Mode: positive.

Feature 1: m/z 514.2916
(91.0541,3);(93.0697,7) "C7H9+";(112.1118,100) "C7H14N+";(126.1274,11) "C8H16N+";(137.0959,3);(159.1165,3);(164.1432,5) "C11H18N+";(177.1278,2);(183.1011,4);(248.2021,4);(273.1848,2);(364.1884,3);(380.2947,9);(398.3049,66);(416.3157,25) "C26H42NO3+ (H3PO4 lost)";(434.3256,7) "C26H44NO4+ (HPO3 lost)";(496.2798,16) "C26H43NO6P+ (H2O lost)";(514.2919,8) "C26H45NO7P+ precursor".
Assignment: Tentatively the lipid LPC 18:5 (C26H44NO7P, [M+H]+). This scan alone may not settle the call. RT = 15.4 min

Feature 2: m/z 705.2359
(59.0491,11) "C3H7O+";(84.9168,5);(85.0803,5);(123.9983,6);(139.0001,14) "C4H4NaO4+";(149.0231,37) "C8H5O3+";(159.0794,6) "C11H11O+";(189.0549,17) "C11H9O3+";(193.0493,58) "C10H9O4+";(227.0524,78) "C8H12NaO6+";(233.0800,5) "C13H13O4+";(237.0748,14) "C12H13O5+";(248.2295,6);(255.0840,56) "C10H16NaO6+";(271.7809,5);(277.0675,19) "C12H14NaO6+";(295.1173,15) "C15H19O6+";(325.0532,11) "C12H14NaO9+";(325.1262,10);(353.0846,32);(353.1572,14) "C16H26NaO7+";(375.0685,49) "C16H16NaO9+";(375.1402,48) "C18H24NaO7+";(378.3439,6);(393.1537,45) "C20H25O8+";(399.1002,5);(425.2321,5) "C26H33O5+";(451.1590,13) "C22H27O10+";(473.1407,46) "C22H26NaO10+";(491.1516,100) "C22H28NaO11+";(497.2423,6);(501.1723,11) "C24H30NaO10+";(571.3199,5);(589.1489,33);(589.2181,26);(705.2259,24).
Assignment: C32H42NaO16+; most likely C32H42O16 as [M+Na]+. No structure assigned. RT = 15.5 min

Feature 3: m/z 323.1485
(149.0232,46) "C8H5O3+";(163.0388,100) "C9H7O3+";(171.0796,8) "C12H11O+";(183.0641,6) "C9H11O4+";(189.0544,61) "C11H9O3+";(189.0905,13) "C12H13O2+";(193.0496,8) "C10H9O4+";(195.1010,6) "C11H15O3+";(197.0804,15) "C10H13O4+";(199.0751,31);(203.0698,9) "C12H11O3+";(203.1066,15) "C13H15O2+";(207.0650,53) "C11H11O4+";(207.1003,6) "C12H15O3+";(211.0600,19) "C10H11O5+";(213.0908,9) "C14H13O2+";(217.0856,56) "C13H13O3+";(217.1219,6) "C14H17O2+";(221.0808,12) "C12H13O4+";(227.0704,19) "C14H11O3+ (C3H12O3 lost)";(231.1012,86) "C14H15O3+ (C3H8O3 lost)";(233.0784,5);(235.0960,34) "C13H15O4+ (C4H8O2 lost)";(241.0862,9) "C15H13O3+ (C2H10O3 lost)";(245.1169,13) "C15H17O3+ (C2H6O3 lost)";(247.0935,8);(248.1023,5);(249.1111,24) "C14H17O4+ (C3H6O2 lost)";(259.0961,40) "C15H15O4+ (C2H8O2 lost)";(263.0889,11);(263.1269,32) "C15H19O4+ (C2H4O2 lost)";(273.1116,7) "C16H17O4+ (CH6O2 lost)";(283.0806,21);(291.1223,39) "C16H19O5+ (CH4O lost)";(295.1150,7);(323.1453,9) "C17H23O6+ precursor".
Assignment: C17H23O6+; most likely C17H22O6 as [M+H]+. No structure assigned. RT = 15.5 min

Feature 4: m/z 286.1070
(54.9525,3);(64.9461,3);(85.0641,5) "C5H9O+";(152.0197,5);(196.7729,3);(228.9656,3);(239.9883,4);(255.0054,3);(257.1306,4);(258.0738,7);(268.0964,44) "C16H14NO3+ (H2O lost)";(271.1080,7);(286.1055,100) "C16H16NO4+ precursor".
Assignment: Composition C16H16NO4+; not identified further. This scan alone may not settle the call. RT = 15.6 min.
Candidates for C16H15NO4 [M+H]+, with the chance of each: 0.23 Coumarin 343, O=C(O)c1cc2cc3c4c(c2oc1=O)CCCN4CCC3 | 0.77 something else

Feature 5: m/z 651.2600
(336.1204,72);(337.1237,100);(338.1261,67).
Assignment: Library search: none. Formula candidates: C27H43N2O16+ 0.24. RT = 15.7 min

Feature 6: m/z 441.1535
(69.0697,5) "C5H9+";(149.0233,100) "C8H5O3+";(189.0546,17) "C11H9O3+";(207.0652,7) "C11H11O4+";(217.0859,15) "C13H13O3+";(235.0962,5) "C13H15O4+";(355.0806,2);(373.0923,3);(383.1121,7) "C21H19O7+ (C3H6O lost)";(401.1224,5) "C21H21O8+ (C3H4 lost)".
Assignment: [M+H]+ of C24H24O8; a weak lead is pharacine, O=C1OCCCCOC(=O)c2ccc(cc2)C(=O)OCCCCOC(=O)c2ccc1cc2 or something close to it. Class: Benzene and substituted derivatives. RT = 15.7 min

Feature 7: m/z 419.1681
(69.0696,26) "C5H9+";(99.0074,6) "C4H3O3+";(149.0232,100) "C8H5O3+";(150.0265,4);(167.0339,6) "C8H7O4+";(167.0677,2);(185.0809,4) "C9H13O4+";(217.0857,42) "C13H13O3+";(218.0892,3);(235.0964,14) "C13H15O4+";(351.1077,3);(419.1670,18) "C22H27O8+ precursor".
Assignment: Best ion formula, uncertain: C22H27O8+. RT = 15.8 min

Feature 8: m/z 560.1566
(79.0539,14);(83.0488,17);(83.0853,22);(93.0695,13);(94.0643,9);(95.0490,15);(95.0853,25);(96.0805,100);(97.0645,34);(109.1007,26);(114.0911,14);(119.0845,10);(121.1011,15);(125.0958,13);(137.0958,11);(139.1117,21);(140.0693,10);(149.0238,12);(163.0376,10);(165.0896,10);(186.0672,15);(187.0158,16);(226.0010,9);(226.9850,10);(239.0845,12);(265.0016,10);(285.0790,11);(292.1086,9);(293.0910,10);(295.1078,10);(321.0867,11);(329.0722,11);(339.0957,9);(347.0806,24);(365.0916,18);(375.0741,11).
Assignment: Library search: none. No formula scored well. Small ions: 139.1117 C9H15O+, 137.0958 C9H13O+, 125.0958 C8H13O+, 121.1011 C9H13+, 114.0911 C6H12NO+, 109.1007 C8H13+, 97.0645 C6H9O+, 96.0805 C6H10N+, 95.0853 C7H11+, 95.0490 C6H7O+, 93.0695 C7H9+, 83.0853 C6H11+, 83.0488 C5H7O+, 79.0539 C6H7+. RT = 15.8 min

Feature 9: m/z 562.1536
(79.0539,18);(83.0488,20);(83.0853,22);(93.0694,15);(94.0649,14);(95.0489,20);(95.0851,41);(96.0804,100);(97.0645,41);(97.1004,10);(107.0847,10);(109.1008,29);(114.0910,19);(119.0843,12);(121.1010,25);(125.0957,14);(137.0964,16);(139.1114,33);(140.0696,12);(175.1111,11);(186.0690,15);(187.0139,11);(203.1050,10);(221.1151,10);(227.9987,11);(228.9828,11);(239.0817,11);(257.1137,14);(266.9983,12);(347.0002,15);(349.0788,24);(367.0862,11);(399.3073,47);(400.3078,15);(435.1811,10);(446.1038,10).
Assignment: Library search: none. No formula scored well. Small ions: 139.1114 C9H15O+, 125.0957 C8H13O+, 121.1010 C9H13+, 114.0910 C6H12NO+, 109.1008 C8H13+, 97.0645 C6H9O+, 96.0804 C6H10N+, 95.0851 C7H11+, 95.0489 C6H7O+, 94.0649 C6H8N+, 93.0694 C7H9+, 83.0853 C6H11+, 83.0488 C5H7O+, 79.0539 C6H7+. RT = 15.8 min

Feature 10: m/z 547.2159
(149.0232,100) "C8H5O3+";(189.0544,16) "C11H9O3+";(207.0649,54) "C11H11O4+";(247.0968,4);(323.1484,15) "C17H23O6+";(355.0808,11) "C19H15O7+".
Assignment: Best ion formula, uncertain: C28H35O11+. RT = 15.9 min

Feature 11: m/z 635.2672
(99.0069,2);(133.0274,3);(138.9988,3);(149.0231,100) "C8H5O3+";(157.0481,2);(171.0436,3);(189.0543,40) "C11H9O3+";(193.0493,49) "C10H9O4+";(207.0648,27) "C11H11O4+";(233.0802,7) "C13H13O4+";(247.0950,5) "C14H15O4+";(251.0897,2);(255.0490,6) "C11H11O7+";(255.0843,37);(265.1061,2);(295.1170,34) "C15H19O6+";(305.0997,6);(309.1306,2);(323.1480,21) "C17H23O6+";(341.0647,17) "C18H13O7+";(353.1562,7);(355.0793,4);(385.0896,7);(403.0979,3);(403.1731,11) "C22H27O7+";(407.1299,2);(421.1436,2);(421.1901,4) "C15H33O13+";(443.1350,5);(519.1869,10);(635.2578,3).
Assignment: C32H43O13+; most likely C32H42O13 as [M+H]+. No structure assigned. This ion alone may not settle the call. RT = 15.9 min

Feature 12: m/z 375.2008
(75.9539,5);(77.9104,6);(95.0846,12) "C7H11+";(99.0706,7);(103.8549,6);(107.0483,6) "C7H7O+";(109.1004,6) "C8H13+";(111.0429,16) "C6H7O2+";(115.0741,17) "C6H11O2+";(129.0542,32) "C6H9O3+";(131.0842,9);(135.0809,11) "C9H11O+";(143.0706,22) "C7H11O3+";(145.0998,6);(147.0632,7);(149.0948,6) "C10H13O+";(154.1531,6);(158.1969,6);(159.1152,13);(161.0793,18);(165.0893,9);(169.1001,7) "C13H13+";(171.1164,5) "C13H15+";(175.0743,7) "C11H11O2+";(185.1330,6) "C14H17+";(193.0848,9) "C11H13O3+";(195.1153,8);(215.1275,100) "C11H19O4+";(251.1431,7);(269.1189,6);(269.1522,11);(283.1304,7);(297.1479,9);(305.1252,6);(354.2609,10).
Assignment: C18H31O8+; most likely C18H30O8 as [M+H]+. No structure assigned. RT = 16.0 min.
Candidates for C18H30O8 [M+H]+, with the chance of each: 0.08 C=C(C)C(=O)OCC(O)COCC(CC)OCC(O)COC(=O)C(=C)C | 0.05 CCCCC(OC1OC(C)C(OC)C(O)C1O)C1CC(OC)=CC(=O)O1 (in silico) | 0.04 C=C(C)C(=O)OCC(O)COC(C)C(C)OCC(O)COC(=O)C(=C)C | 0.03 C=CC(=O)OCC(O)COCCCCCCOCC(O)COC(=O)C=C | 0.80 something else

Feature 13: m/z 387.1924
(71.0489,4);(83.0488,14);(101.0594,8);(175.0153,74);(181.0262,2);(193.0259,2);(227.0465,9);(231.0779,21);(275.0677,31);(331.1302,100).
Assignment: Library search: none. Formula candidates: C19H32O6P+ 0.63; C24H28NaO3+ 0.10. Assuming C19H32O6P+: main product ions: 331.1302 C15H24O6P+, 275.0677 C11H16O6P+, 231.0779 C10H16O4P+, 227.0465 C10H12O4P+, 175.0153 C6H8O4P+, 101.0594 C5H9O2+, 83.0488 C5H7O+, 71.0489 C4H7O+. Mass differences fit C4H8 to 331.1302. RT = 16.1 min

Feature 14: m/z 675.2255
(69.0695,7) "C5H9+";(99.0074,12) "C4H3O3+";(129.0516,7) "C4H10NaO3+";(143.0337,7) "C6H7O4+";(149.0231,92) "C8H5O3+";(157.0490,6) "C7H9O4+";(193.0494,58) "C10H9O4+";(207.0653,14) "C11H11O4+";(217.0850,15) "C13H13O3+";(227.0523,100) "C8H12NaO6+";(235.0963,9) "C13H15O4+";(255.0493,5) "C11H11O7+";(255.0854,6) "C12H15O6+";(257.0788,17) "C13H14NaO4+";(261.1112,6) "C15H17O4+";(281.1014,52) "C14H17O6+";(319.1016,4) "C13H19O9+";(325.0533,5);(325.1238,6);(333.1710,6);(341.0640,18) "C18H13O7+";(351.1782,5);(359.0750,10) "C18H15O8+";(363.1407,16) "C17H24NaO7+";(375.0663,7);(377.1230,38) "C19H21O8+";(385.0916,19) "C20H17O8+";(410.9198,5);(429.1147,14) "C20H22NaO9+";(449.1823,6);(461.1410,81) "C21H26NaO10+";(471.1602,10) "C23H28NaO9+";(473.1434,11) "C24H25O10+";(559.1399,25) "C25H28NaO13+";(559.2153,19);(675.2247,36) "C31H40NaO15+ precursor".
Assignment: C31H40NaO15+; most likely C31H40O15 as [M+Na]+. No structure assigned. This scan alone may not settle the call. RT = 16.1 min

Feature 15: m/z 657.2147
(86.8670,6);(94.0175,6);(97.0479,6);(129.8978,7);(143.0334,12) "C6H7O4+";(145.1009,7) "C11H13+";(149.0231,100) "C8H5O3+";(159.1380,6) "C9H19O2+";(167.9296,6);(178.0125,6);(189.0543,15) "C11H9O3+";(193.0491,86) "C10H9O4+";(199.0749,11) "C13H11O2+";(200.0836,6);(205.2094,7);(207.0654,10) "C11H11O4+";(217.0851,29) "C13H13O3+";(261.1117,7) "C15H17O4+";(277.0681,55) "C12H14NaO6+";(305.0644,18) "C15H13O7+";(305.0996,62) "C14H18NaO6+";(339.0509,6);(341.0646,13) "C18H13O7+";(375.1412,94) "C18H24NaO7+";(379.1020,10) "C18H19O9+";(385.0923,17);(403.1285,35);(403.1755,69);(429.1187,6);(458.0395,6);(491.2302,6);(541.1745,56);(657.2134,57) "C31H38NaO14+ precursor".
Assignment: Best ion formula, uncertain: C31H38NaO14+. RT = 16.2 min

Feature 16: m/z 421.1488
(69.0697,6) "C5H9+";(143.0338,4) "C6H7O4+";(149.0231,41) "C8H5O3+";(161.0942,2);(189.0526,3);(193.0492,100) "C10H9O4+";(207.0632,3);(217.0855,28) "C13H13O3+";(255.0857,18) "C12H15O6+";(261.1119,16) "C15H17O4+";(279.1219,11) "C15H19O5+";(323.1480,11) "C17H23O6+ (C4H2O3 lost)".
Assignment: Best ion formula, uncertain: C21H25O9+. RT = 16.3 min

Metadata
Source given for the study: environmental samples
Acquired on: Q Exactive
Study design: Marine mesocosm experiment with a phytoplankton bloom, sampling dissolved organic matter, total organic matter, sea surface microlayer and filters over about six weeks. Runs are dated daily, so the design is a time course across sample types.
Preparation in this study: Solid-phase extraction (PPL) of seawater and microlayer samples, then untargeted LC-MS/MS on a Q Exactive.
Extract: solid-phase extraction (PPL)
Material: dissolved organic matter
Setting: seaspray mesocosm
Dataset: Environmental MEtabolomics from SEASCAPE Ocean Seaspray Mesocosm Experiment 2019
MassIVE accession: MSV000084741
